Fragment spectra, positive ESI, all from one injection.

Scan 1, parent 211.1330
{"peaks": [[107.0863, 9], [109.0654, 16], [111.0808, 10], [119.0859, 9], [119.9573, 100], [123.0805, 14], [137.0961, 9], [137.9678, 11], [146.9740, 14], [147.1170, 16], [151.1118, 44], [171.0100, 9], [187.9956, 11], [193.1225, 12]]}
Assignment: Likely formula C12H18O3 ([M+H]+, ion C12H19O3+). Much of the strong signal is not assigned to this ion. tR 6.0 min.

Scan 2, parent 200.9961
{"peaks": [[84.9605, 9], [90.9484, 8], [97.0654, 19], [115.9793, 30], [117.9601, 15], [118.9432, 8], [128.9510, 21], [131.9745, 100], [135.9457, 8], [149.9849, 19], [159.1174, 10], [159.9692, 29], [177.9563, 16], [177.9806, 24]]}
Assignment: Reads as inorganic or metal-containing ion. Estimated probability 0.80. tR 6.1 min.

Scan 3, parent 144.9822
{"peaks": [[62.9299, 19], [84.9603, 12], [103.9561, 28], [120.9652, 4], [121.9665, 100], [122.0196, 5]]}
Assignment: Reads as inorganic or metal-containing ion. Estimated probability 0.80. tR 6.1 min.

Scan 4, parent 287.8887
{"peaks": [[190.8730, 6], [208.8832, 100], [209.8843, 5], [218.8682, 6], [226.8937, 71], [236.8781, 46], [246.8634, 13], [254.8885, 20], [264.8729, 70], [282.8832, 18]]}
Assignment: Reads as inorganic or metal-containing ion. Estimated probability 0.80. tR 6.1 min.

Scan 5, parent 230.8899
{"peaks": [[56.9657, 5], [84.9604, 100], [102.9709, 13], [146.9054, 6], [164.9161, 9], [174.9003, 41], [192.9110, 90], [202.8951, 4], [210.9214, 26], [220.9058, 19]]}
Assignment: Reads as inorganic or metal-containing ion. Estimated probability 0.80. tR 6.1 min.

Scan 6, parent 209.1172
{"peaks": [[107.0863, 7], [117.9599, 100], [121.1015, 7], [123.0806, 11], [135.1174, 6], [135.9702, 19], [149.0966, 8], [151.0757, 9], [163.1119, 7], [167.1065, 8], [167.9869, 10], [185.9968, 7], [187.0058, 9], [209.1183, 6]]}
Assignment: The ion is C12H17O3+. Much of the strong signal is not assigned to this ion. tR 6.1 min.

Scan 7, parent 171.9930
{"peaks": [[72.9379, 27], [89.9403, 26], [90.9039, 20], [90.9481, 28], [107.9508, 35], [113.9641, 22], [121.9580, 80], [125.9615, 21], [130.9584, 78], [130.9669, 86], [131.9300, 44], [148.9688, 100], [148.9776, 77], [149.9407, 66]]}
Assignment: Reads as inorganic or metal-containing ion. Estimated probability 0.65. tR 6.1 min.

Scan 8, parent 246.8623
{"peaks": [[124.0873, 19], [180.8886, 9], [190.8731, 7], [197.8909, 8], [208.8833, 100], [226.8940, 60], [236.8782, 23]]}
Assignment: Reads as inorganic or metal-containing ion. Estimated probability 0.80. tR 6.2 min.

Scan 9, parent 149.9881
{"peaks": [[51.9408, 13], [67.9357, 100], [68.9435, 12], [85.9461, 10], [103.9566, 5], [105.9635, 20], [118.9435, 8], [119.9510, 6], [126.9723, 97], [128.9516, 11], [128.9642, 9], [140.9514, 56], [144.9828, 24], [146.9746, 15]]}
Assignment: Reads as inorganic or metal-containing ion. Estimated probability 0.80. tR 6.2 min.

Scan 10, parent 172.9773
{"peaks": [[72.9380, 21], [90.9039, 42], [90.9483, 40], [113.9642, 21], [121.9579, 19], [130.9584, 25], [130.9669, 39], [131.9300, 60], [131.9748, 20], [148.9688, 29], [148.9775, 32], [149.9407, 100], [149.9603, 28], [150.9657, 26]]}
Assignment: Reads as inorganic or metal-containing ion. Estimated probability 0.80. tR 6.2 min.

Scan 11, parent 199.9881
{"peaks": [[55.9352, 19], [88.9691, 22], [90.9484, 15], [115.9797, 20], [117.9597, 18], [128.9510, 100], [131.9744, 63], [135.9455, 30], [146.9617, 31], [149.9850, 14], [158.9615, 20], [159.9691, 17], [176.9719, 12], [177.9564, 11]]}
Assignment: Reads as inorganic or metal-containing ion. Estimated probability 0.80. tR 6.2 min.

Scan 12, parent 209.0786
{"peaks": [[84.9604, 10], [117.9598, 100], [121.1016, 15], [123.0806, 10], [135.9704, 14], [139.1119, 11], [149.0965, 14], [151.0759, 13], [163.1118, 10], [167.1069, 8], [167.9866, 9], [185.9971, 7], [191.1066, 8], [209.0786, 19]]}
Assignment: Best ion formula, uncertain: C9H14NaO4+. Possibly formed in the source. Much of the strong signal is not assigned to this ion. tR 6.2 min.

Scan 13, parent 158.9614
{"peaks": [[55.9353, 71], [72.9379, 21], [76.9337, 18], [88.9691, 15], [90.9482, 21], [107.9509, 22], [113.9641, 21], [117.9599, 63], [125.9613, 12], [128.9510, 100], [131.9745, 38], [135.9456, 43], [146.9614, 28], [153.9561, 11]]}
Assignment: Reads as inorganic or metal-containing ion. Estimated probability 0.80. tR 6.2 min.

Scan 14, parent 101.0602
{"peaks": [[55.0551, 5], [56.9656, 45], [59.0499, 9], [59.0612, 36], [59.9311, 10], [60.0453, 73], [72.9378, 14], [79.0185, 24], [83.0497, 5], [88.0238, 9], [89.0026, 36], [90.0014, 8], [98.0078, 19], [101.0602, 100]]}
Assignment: Best ion formula, uncertain: C5H9O2+. The call may need more than this one scan. Much of the strong signal is not assigned to this ion. tR 6.2 min.

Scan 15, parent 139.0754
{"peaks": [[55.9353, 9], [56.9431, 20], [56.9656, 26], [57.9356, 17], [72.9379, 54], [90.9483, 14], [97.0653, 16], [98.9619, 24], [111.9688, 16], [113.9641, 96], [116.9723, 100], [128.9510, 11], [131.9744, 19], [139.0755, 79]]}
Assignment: Likely formula C8H10O2 ([M+H]+, ion C8H11O2+). Much of the strong signal is not assigned to this ion. tR 6.3 min.

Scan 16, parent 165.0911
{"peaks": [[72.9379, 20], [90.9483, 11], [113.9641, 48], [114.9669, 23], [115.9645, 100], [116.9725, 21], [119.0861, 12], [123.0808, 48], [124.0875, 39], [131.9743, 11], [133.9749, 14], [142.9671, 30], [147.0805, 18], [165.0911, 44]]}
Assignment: Likely formula C10H12O2 ([M+H]+, ion C10H13O2+). Much of the strong signal is not assigned to this ion. tR 6.3 min.

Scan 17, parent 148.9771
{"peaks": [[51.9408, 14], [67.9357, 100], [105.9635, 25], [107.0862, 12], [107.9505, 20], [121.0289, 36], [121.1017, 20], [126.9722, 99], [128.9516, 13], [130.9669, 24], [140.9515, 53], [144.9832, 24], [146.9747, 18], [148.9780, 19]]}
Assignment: Reads as inorganic or metal-containing ion. Estimated probability 0.80. tR 6.3 min.

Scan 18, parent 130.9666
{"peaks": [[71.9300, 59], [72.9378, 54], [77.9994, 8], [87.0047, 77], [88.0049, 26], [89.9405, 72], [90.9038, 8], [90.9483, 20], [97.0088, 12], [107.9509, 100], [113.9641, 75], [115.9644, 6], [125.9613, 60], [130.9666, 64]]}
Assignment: Probably not a sample metabolite as such: iron adduct ion, FeC2H5NO2+. Estimated probability 0.97. tR 6.4 min.

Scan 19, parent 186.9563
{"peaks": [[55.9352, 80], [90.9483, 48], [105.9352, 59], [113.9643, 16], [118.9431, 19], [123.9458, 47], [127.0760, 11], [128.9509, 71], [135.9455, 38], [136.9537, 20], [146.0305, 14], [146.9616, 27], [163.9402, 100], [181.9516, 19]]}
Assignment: Reads as inorganic or metal-containing ion. Estimated probability 0.80. tR 6.4 min.

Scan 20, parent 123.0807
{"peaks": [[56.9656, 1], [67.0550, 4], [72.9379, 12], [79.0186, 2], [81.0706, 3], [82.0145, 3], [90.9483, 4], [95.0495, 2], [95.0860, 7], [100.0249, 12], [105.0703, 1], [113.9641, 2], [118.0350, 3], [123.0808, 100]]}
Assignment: Likely formula C8H10O ([M+H]+, ion C8H11O+). tR 6.4 min.

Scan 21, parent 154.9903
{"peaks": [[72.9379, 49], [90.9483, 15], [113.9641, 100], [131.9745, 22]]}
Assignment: Reads as inorganic or metal-containing ion. Estimated probability 0.80. tR 6.5 min.

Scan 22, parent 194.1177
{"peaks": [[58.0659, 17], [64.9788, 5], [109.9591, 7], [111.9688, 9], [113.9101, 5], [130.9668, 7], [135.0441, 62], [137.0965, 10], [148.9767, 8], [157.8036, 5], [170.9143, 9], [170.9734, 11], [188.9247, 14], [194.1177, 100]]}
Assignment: [M]+ of C11H16NO2; a weak lead is (4-carboxyphenyl)methyl-trimethylazanium, C[N+](C)(C)Cc1ccc(C(=O)O)cc1 or something close to it. Estimated probability 0.51. tR 6.5 min.
Peak assignments: 194.1177 = C11H16NO2+ precursor; 137.0965 = C9H13O+ (C2H3NO lost); 135.0441 = C8H7O2+ (C3H9N lost); 58.0659 = C3H8N+ (C8H8O2 lost)
Chance of each structure for C11H16NO2 [M]+: (4-carboxyphenyl)methyl-trimethylazanium, C[N+](C)(C)Cc1ccc(C(=O)O)cc1: 0.37; (3-carboxyphenyl)methyl-trimethylazanium, C[N+](C)(C)Cc1cccc(C(=O)O)c1: 0.03; none of these: 0.60

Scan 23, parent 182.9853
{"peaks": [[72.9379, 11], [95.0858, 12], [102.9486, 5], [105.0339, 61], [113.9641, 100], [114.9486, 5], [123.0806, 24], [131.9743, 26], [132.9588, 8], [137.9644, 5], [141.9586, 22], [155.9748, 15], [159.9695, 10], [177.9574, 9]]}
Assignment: Probably not a sample metabolite as such: iron adduct ion, FeC5H7N2O2+. Estimated probability 0.71. tR 6.5 min.

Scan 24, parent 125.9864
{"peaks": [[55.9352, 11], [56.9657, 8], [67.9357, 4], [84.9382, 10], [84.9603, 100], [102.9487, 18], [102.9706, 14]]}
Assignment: Reads as inorganic or metal-containing ion. Estimated probability 0.80. tR 6.5 min.

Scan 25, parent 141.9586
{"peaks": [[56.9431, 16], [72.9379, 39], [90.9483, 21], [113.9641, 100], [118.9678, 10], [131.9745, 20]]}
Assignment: Reads as inorganic or metal-containing ion. Estimated probability 0.80. tR 6.5 min.

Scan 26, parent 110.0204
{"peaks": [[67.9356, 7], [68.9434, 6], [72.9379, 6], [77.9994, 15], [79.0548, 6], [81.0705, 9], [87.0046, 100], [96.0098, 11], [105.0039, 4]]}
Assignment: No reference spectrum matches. No confident formula. tR 6.5 min.

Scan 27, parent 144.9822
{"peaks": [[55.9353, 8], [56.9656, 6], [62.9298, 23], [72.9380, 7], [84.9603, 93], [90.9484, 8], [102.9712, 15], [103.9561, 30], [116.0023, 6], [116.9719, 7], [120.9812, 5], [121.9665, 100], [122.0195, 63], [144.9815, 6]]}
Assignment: Reads as inorganic or metal-containing ion. Estimated probability 0.80. tR 6.6 min.

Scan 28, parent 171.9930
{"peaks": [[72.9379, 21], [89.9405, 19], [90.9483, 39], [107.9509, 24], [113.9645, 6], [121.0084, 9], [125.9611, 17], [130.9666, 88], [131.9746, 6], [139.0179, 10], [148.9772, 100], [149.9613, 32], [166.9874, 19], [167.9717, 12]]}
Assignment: Reads as inorganic or metal-containing ion. Estimated probability 0.80. tR 6.6 min.

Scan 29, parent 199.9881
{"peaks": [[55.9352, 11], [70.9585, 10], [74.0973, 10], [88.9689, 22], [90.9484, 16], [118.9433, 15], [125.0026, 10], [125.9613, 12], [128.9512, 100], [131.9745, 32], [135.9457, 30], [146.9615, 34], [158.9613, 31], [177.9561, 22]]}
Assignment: Reads as inorganic or metal-containing ion. Estimated probability 0.80. tR 6.7 min.

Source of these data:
MS platform: Q Exactive
Study design: Human fecal samples collected from participants at several sites over a series of study days, analysed by untargeted LC-MS/MS. This follow-up extends an earlier dataset; the design appears to be a time series per participant, with blanks, standards and wash runs for quality control.
Run type: blank
Method: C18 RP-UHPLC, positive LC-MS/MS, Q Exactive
Data set: SEED - Hyperbaric Follow-Up Nov 2020
MassIVE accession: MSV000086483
